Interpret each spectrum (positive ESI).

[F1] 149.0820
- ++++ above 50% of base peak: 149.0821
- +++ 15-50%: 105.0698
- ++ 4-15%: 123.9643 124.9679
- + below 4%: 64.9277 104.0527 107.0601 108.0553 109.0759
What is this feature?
Best ion formula, uncertain: C7H9N4+. The call may need more than this one scan. Eluted at 329 s.

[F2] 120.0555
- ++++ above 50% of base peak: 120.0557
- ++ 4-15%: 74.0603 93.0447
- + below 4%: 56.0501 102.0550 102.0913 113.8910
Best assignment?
Ion C6H6N3+, likely [M+H]+ of C6H5N3; structure open. Eluted at 343 s.

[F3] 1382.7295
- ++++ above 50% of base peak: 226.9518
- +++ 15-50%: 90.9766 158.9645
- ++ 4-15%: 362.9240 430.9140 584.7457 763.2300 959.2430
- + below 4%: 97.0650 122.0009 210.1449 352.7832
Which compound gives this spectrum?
Probably not a sample metabolite as such: salt cluster ion, C20O20F30Na11+. Eluted at 350 s.
